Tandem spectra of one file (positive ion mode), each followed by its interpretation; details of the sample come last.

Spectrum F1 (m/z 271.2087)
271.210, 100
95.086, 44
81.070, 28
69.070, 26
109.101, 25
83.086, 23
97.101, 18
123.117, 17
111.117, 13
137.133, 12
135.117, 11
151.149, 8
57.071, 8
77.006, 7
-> C16H31OS+; most likely C16H30OS as [M+H]+. No structure assigned. A better scan would help confirm this. Confidence 0.81. RT 4.3 min.
Fragment ions: 271.210 = precursor | 151.149 = C11H19+ | 137.133 = C10H17+ | 135.117 = C10H15+ | 123.117 = C9H15+ | 111.117 = C8H15+ | 109.101 = C8H13+ | 97.101 = C7H13+ | 95.086 = C7H11+ | 83.086 = C6H11+ | 81.070 = C6H9+ | 77.006 = C2H5OS+ | 69.070 = C5H9+ | 57.071 = C4H9+

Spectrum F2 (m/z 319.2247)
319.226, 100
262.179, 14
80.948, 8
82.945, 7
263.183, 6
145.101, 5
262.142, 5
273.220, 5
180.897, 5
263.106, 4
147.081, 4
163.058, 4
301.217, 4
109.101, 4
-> Composition C18H32NaO3+; not identified further. This ion alone may not settle the call. RT 4.3 min.

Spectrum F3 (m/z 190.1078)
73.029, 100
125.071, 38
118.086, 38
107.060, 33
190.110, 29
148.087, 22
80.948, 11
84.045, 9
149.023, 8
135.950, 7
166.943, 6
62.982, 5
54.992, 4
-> By mass alone: 148.087 C8H10N3+, 118.086 C5H12NO2+, 107.060 C6H7N2+, 84.045 C4H6NO+, 73.029 C3H5O2+. No formula scored well. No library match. RT 4.3 min.

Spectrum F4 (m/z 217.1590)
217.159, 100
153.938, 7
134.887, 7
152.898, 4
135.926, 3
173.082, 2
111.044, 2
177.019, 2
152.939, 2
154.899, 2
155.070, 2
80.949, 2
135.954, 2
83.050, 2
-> Ion formula probably C15H21O+. A better scan would help confirm this. RT 4.3 min.

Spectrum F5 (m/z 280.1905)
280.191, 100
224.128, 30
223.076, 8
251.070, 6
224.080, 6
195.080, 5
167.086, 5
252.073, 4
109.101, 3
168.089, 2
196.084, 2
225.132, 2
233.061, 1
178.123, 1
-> Composition C16H26NO3+; not identified further. A better scan would help confirm this. Confidence 0.97. RT 4.4 min.
Fragment ions: 280.191 = precursor | 224.128 = C12H18NO3+ (loss of C4H8) | 178.123 = C11H16NO+ | 167.086 = C13H11+ | 109.101 = C8H13+

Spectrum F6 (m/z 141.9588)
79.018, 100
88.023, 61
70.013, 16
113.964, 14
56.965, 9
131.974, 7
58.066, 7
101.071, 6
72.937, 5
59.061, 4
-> Likely inorganic or metal-containing ion. A better scan would help confirm this. Confidence 0.78. RT 4.3 min.

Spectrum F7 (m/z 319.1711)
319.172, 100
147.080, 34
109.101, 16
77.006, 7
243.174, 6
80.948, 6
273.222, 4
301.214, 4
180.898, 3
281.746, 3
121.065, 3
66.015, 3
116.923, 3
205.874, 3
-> By mass alone: 121.065 C8H9O+, 109.101 C8H13+. Tentative formulas, best first: C22H23O2+ (score 0.28, explains 43%). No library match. RT 4.3 min.

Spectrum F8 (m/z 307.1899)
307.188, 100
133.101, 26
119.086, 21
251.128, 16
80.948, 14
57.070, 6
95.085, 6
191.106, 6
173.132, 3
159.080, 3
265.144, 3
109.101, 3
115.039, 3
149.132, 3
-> Mass differences fit C3H6 to 265.144, C4H8 to 251.128. Tentative formulas, best first: C18H27O4+ (score 0.53, explains 76%). If C18H27O4+: fragment formulas: 265.144 C15H21O4+, 251.128 C14H19O4+, 159.080 C11H11O+, 149.132 C11H17+, 133.101 C10H13+, 119.086 C9H11+, 115.039 C5H7O3+, 109.101 C8H13+, 95.085 C7H11+, 57.070 C4H9+. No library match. RT 4.3 min.

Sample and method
Source given for the study: environmental samples
Instrument: Q Exactive
Preparation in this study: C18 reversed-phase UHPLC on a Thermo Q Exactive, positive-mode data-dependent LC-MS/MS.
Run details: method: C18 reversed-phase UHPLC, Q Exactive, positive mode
Study: EMP 500 Metabolomics
